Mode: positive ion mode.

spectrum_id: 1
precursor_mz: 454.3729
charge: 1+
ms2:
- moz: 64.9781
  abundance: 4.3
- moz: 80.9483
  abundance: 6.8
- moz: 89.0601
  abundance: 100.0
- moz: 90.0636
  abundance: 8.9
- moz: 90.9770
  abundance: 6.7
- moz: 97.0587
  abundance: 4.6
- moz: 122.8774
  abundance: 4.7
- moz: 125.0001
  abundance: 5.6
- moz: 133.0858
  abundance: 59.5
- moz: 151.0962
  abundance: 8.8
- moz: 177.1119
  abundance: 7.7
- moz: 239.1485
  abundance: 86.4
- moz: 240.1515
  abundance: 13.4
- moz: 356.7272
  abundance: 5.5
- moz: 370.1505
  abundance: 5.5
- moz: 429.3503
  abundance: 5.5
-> [M+NH4]+ of C23H48O7; a weak lead is CCCCCCCCCCCOCCOCCOCCOCCOCCOCCO or something close to it. (p = 0.52). It comes off at 274 s.
Peaks: 89.0601 C4H9O2+; 133.0858 C6H13O3+; 151.0962 C6H15O4+; 177.1119 C8H17O4+; 239.1485 C10H23O6+

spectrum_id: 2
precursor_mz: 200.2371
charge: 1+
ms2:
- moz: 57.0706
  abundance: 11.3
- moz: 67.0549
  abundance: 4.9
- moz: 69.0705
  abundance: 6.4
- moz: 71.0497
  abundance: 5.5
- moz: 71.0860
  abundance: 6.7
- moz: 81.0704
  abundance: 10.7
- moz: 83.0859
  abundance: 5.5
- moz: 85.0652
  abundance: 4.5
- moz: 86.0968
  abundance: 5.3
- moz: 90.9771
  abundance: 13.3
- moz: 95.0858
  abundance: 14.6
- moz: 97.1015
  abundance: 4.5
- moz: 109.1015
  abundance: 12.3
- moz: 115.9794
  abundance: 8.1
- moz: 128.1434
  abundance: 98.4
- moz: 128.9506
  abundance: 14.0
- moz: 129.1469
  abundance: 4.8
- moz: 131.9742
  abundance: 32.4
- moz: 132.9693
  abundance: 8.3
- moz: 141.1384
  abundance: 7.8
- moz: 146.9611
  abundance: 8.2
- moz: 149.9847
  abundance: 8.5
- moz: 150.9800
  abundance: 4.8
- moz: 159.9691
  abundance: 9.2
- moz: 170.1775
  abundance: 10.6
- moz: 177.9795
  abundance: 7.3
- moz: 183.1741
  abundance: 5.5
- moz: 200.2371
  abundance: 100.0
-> Ion formula probably C13H30N+. (p = 0.86). It comes off at 270 s.
Peaks: 57.0706 C4H9+; 69.0705 C5H9+; 71.0860 C5H11+; 83.0859 C6H11+; 86.0968 C5H12N+; 97.1015 C7H13+; 128.1434 C8H18N+ (C5H12 lost); 200.2371 precursor

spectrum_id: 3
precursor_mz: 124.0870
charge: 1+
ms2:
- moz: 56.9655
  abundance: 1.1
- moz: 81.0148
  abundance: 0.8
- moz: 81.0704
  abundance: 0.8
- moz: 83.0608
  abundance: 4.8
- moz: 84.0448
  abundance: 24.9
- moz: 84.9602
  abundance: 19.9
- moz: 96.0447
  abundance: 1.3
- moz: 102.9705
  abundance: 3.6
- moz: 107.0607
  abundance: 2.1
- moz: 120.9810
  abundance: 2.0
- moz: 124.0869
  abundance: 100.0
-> Ion formula probably C6H10N3+. The call may need more than this one scan. It comes off at 271 s.

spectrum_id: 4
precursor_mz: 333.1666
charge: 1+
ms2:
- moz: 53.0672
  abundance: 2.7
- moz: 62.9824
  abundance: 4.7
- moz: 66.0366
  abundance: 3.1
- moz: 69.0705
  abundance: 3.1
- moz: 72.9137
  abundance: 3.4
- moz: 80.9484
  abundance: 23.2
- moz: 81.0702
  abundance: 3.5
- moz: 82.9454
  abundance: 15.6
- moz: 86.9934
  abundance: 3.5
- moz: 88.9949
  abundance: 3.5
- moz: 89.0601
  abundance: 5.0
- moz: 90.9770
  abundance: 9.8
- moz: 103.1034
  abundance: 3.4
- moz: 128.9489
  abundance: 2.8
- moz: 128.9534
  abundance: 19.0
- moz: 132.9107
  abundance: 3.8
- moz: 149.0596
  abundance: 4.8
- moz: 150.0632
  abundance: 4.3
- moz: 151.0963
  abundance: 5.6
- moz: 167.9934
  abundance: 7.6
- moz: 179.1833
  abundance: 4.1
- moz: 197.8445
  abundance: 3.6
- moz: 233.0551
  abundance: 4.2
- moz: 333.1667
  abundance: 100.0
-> Ion formula probably C17H26NaO5+. Another ion of the same compound would help confirm this. It comes off at 271 s.

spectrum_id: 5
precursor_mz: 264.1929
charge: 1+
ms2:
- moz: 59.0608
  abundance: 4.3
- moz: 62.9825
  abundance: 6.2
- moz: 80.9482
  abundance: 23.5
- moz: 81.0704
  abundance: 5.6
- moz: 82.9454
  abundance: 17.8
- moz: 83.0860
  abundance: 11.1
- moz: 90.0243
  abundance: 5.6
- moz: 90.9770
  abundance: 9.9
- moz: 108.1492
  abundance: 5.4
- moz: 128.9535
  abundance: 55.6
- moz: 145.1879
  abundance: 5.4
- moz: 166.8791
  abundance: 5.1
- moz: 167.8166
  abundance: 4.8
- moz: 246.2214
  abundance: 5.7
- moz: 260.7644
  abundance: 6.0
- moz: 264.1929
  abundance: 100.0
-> Ion formula C14H27NNaO2+; adduct and structure open. Another ion of the same compound would help confirm this. It comes off at 268 s.

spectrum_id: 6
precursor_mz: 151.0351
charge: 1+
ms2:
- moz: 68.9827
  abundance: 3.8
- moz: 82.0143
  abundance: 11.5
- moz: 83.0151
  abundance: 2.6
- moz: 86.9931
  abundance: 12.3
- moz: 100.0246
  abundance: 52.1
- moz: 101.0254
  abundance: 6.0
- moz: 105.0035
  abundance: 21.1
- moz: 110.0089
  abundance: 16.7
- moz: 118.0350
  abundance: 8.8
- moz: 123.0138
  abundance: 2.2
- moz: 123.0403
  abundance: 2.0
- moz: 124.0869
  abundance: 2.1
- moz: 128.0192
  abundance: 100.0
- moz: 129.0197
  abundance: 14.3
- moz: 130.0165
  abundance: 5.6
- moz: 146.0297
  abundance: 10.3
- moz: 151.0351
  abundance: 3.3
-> Probably not a sample metabolite as such: magnesium adduct ion, MgC5H7N2O2+. (p = 0.79). It comes off at 269 s.

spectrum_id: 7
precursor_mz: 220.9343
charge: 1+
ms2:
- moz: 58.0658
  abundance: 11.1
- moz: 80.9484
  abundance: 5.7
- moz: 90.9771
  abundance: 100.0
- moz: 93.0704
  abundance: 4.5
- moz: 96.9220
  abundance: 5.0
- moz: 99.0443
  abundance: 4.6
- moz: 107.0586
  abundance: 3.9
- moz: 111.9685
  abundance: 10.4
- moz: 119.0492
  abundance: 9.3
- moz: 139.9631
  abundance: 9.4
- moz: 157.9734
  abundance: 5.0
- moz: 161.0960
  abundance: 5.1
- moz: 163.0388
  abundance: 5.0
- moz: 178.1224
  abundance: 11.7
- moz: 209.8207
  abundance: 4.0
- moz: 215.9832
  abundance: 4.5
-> Reads as inorganic or metal-containing ion. (p = 0.80). It comes off at 273 s.

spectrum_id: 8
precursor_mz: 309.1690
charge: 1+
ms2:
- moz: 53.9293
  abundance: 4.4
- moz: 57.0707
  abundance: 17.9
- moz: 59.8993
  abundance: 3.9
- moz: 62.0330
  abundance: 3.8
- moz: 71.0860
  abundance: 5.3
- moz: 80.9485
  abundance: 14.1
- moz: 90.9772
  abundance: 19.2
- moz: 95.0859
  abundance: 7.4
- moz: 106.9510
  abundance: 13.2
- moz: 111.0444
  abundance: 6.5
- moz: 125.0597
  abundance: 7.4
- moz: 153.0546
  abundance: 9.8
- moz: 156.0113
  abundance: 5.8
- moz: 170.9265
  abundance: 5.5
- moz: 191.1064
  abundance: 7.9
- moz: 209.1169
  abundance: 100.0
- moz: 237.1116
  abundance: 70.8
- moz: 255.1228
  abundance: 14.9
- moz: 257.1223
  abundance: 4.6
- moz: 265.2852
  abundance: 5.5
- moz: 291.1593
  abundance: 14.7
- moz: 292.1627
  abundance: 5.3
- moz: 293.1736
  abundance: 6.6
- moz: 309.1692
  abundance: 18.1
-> Losses from the precursor: H2O to 291.1593. By mass alone: 153.0546 C8H9O3+, 125.0597 C7H9O2+, 111.0444 C6H7O2+, 95.0859 C7H11+, 71.0860 C5H11+. It comes off at 269 s.

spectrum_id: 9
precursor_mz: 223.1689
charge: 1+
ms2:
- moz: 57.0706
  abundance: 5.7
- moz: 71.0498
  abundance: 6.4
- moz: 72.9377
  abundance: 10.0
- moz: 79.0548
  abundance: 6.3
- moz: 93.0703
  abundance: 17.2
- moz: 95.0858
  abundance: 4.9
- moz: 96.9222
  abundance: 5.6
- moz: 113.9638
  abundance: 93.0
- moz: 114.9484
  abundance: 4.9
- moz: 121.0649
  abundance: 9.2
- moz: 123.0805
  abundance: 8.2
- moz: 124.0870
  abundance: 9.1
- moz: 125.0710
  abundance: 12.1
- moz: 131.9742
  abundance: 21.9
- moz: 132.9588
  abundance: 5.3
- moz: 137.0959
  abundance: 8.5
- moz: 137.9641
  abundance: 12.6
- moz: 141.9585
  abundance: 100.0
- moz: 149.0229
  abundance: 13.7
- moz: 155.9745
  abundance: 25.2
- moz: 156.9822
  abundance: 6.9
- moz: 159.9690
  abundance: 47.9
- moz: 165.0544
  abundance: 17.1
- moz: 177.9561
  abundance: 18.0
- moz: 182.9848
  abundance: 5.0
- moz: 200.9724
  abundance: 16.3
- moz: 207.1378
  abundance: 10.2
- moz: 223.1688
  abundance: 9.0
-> C14H23O2+; most likely C14H22O2 as [M+H]+. No structure assigned. Much of the strong signal is not assigned to this ion. It comes off at 270 s.

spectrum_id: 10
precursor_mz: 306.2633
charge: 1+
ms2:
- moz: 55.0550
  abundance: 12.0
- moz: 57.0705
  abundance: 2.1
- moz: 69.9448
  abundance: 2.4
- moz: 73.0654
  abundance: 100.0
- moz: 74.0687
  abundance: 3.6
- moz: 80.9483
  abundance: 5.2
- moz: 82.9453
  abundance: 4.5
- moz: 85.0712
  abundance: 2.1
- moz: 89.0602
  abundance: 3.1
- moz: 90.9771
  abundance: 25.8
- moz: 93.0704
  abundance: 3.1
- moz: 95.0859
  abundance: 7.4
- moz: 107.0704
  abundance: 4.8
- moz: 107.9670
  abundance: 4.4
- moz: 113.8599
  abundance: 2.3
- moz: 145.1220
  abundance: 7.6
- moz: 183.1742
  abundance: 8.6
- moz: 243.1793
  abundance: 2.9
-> Ion formula probably C16H36NO4+. (p = 0.51). It comes off at 271 s.
Peaks: 55.0550 C4H7+; 73.0654 C4H9O+; 95.0859 C7H11+; 107.0704 C4H11O3+; 145.1220 C8H17O2+

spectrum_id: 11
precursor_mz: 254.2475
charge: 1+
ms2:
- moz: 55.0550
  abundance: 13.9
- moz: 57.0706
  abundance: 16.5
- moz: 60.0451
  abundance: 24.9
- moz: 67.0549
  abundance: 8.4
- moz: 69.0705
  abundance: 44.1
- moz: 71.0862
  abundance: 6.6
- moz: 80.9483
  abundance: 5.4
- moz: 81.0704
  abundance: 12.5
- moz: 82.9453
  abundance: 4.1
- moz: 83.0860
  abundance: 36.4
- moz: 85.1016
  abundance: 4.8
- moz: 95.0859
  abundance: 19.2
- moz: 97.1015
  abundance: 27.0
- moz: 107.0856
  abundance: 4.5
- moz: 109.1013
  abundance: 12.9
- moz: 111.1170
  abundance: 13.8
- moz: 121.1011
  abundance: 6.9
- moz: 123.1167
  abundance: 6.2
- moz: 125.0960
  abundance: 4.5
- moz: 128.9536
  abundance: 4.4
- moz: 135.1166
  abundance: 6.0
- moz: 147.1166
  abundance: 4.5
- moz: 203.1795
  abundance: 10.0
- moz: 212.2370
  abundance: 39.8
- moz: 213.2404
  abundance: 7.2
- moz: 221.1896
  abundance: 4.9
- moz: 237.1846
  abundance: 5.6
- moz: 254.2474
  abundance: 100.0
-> C16H32NO+; most likely C16H31NO as [M+H]+. No structure assigned. (p = 0.77). It comes off at 276 s.
Peaks: 55.0550 C4H7+; 57.0706 C4H9+; 60.0451 C2H6NO+; 67.0549 C5H7+; 69.0705 C5H9+; 71.0862 C5H11+; 81.0704 C6H9+; 83.0860 C6H11+; 85.1016 C6H13+; 95.0859 C7H11+; 97.1015 C7H13+; 107.0856 C8H11+; 109.1013 C8H13+; 111.1170 C8H15+; 121.1011 C9H13+; 123.1167 C9H15+; 125.0960 C8H13O+; 135.1166 C10H15+; 212.2370 C14H30N+ (C2H2O lost); 254.2474 precursor

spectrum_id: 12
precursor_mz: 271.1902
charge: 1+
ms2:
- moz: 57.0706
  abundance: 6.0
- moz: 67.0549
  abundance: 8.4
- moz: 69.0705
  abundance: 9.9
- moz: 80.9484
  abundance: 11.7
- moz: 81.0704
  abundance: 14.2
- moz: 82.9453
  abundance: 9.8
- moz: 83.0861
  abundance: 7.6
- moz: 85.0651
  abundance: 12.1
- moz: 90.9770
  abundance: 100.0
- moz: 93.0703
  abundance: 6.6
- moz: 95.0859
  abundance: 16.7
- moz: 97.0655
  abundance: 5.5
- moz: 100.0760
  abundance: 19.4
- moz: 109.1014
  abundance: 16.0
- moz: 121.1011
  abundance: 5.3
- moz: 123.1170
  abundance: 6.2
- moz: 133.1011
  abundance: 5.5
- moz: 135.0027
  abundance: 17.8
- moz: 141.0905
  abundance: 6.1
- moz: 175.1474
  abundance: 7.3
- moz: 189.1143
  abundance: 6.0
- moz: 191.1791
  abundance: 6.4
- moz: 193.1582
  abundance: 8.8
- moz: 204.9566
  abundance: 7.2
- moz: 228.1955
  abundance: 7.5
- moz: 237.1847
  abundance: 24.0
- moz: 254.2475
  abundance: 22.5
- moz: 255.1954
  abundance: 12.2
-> Ion formula probably C15H27O4+. Much of the strong signal is not assigned to this ion. It comes off at 274 s.

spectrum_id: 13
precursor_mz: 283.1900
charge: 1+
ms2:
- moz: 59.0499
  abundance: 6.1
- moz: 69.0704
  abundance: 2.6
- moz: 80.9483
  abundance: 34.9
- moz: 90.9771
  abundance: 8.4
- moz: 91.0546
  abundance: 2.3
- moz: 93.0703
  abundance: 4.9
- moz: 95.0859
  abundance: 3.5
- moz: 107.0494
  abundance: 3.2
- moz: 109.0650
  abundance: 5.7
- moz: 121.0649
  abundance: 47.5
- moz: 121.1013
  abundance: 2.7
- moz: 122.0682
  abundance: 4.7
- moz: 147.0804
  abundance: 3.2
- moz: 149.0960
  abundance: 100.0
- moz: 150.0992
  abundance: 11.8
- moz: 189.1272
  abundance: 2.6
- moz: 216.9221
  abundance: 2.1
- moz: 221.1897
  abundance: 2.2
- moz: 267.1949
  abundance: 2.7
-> C16H27O4+; most likely C16H26O4 as [M+H]+. No structure assigned. A better scan would help confirm this. (p = 0.85). It comes off at 272 s.
Peaks: 59.0499 C3H7O+; 93.0703 C7H9+; 109.0650 C7H9O+; 121.0649 C8H9O+; 149.0960 C10H13O+

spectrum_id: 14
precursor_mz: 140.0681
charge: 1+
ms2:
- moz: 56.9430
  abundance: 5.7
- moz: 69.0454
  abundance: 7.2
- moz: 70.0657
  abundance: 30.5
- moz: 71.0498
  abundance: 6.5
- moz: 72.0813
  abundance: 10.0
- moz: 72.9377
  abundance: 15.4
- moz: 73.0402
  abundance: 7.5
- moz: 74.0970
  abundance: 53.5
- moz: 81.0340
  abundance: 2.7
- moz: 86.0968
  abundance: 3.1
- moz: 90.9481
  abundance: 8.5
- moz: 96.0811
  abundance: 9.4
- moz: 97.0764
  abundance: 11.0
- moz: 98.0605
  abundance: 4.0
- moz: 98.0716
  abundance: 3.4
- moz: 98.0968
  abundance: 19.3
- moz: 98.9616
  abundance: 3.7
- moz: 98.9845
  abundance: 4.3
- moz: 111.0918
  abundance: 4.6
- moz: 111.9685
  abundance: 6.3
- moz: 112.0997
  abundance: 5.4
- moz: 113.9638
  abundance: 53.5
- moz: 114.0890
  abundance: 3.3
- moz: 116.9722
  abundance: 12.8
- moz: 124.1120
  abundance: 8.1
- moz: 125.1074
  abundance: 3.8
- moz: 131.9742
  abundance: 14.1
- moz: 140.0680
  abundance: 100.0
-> By mass alone: 98.0716 C4H8N3+, 98.0605 C5H8NO+, 73.0402 C2H5N2O+, 72.0813 C4H10N+, 70.0657 C4H8N+. Commonly read as 70.0657 (proline immonium), though other structures fit. It comes off at 275 s.

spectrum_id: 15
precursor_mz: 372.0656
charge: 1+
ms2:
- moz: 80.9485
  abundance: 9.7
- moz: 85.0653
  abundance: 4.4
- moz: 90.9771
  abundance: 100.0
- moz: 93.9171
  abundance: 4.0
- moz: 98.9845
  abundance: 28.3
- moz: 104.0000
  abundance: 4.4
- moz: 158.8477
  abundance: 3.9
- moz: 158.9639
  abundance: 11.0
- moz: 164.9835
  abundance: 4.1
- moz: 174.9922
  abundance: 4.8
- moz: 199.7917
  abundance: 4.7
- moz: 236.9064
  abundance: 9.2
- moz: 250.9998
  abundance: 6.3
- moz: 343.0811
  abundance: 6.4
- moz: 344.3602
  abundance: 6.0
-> Reads as inorganic or metal-containing ion. (p = 0.80). It comes off at 275 s.

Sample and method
Instrument: Q Exactive
Run type: blank
Study: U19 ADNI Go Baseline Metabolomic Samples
